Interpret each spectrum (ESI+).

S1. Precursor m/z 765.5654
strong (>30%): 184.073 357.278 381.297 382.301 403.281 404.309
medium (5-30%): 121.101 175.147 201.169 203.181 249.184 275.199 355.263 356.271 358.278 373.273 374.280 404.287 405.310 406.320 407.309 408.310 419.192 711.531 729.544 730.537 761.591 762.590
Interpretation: Precursor loses 2 H2O to 729.544, 3 H2O to 711.531. Low-mass fragments fit 121.101 C9H13+. tR 9.8 min.

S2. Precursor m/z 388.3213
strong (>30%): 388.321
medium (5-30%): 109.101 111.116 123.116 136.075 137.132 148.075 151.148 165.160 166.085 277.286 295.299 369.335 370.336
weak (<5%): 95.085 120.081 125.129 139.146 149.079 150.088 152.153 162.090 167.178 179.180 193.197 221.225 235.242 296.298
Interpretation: Best ion formula, uncertain: C25H42NO2+. tR 10.6 min.
Candidates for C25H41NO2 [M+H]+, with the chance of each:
10% CC(=O)ON=C(C)CCC=C(C)CCC1C(C)=CCC2C(C)(C)CCCC12C
90% not listed
Peaks:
388.321 C25H42NO2+ (precursor)
295.299 C20H39O+
235.242 C17H31+
221.225 C16H29+
179.180 C13H23+
151.148 C11H19+
148.075 C9H10NO+
137.132 C10H17+
136.075 C8H10NO+
123.116 C9H15+
120.081 C8H10N+
111.116 C8H15+
109.101 C8H13+
95.085 C7H11+

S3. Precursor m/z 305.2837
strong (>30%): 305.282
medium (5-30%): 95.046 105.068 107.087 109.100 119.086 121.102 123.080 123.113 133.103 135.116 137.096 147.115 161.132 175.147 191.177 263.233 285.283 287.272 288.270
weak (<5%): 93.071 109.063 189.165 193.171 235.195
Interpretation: Ranked ion formulas (unconfirmed): C21H37O+ (50% of fragment height). Under C21H37O+: assigned ions: 287.272 C21H35+, 175.147 C13H19+, 161.132 C12H17+, 137.096 C9H13O+, 135.116 C10H15+, 123.080 C8H11O+, 121.102 C9H13+, 119.086 C9H11+, 109.100 C8H13+. Precursor loses H2O to 287.272. tR 10.2 min.

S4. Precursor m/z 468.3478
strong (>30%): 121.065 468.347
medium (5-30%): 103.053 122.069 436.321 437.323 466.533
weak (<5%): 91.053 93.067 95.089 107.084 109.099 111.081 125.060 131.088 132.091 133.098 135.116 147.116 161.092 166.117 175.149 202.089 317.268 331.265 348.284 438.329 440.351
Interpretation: Precursor loses CH4O to 436.321. Low-mass fragments fit 147.116 C11H15+. tR 10.2 min.

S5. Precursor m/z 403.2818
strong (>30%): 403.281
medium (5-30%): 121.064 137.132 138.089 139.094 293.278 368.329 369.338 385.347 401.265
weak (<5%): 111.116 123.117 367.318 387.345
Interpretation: Best ion formula, uncertain: C23H40NaO4+. Another ion of the same compound would help confirm this. tR 10.4 min.

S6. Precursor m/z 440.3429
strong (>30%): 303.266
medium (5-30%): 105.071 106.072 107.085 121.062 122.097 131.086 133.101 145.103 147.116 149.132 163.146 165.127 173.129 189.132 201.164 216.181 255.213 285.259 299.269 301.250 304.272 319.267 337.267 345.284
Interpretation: Low-mass fragments fit 149.132 C11H17+, 133.101 C10H13+, 131.086 C10H11+, 122.097 C8H12N+, 107.085 C8H11+. tR 10.4 min.

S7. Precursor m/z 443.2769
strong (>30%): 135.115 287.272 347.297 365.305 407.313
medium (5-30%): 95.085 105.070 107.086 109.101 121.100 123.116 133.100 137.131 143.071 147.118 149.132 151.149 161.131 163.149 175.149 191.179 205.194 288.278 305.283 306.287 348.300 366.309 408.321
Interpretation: Best ion formula, uncertain: C25H40NaO5+. This scan alone may not settle the call. tR 10.1 min.

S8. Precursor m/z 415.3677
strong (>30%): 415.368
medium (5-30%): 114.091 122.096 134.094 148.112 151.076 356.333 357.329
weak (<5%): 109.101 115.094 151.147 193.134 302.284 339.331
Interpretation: Low-mass fragments fit 148.112 C10H14N+, 122.096 C8H12N+, 109.101 C8H13+. tR 10.5 min.

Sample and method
Species: Homo sapiens
MS platform: maXis
Study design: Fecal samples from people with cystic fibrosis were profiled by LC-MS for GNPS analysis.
Material: feces
Clinical group: cystic fibrosis
Title: CF Fecal study
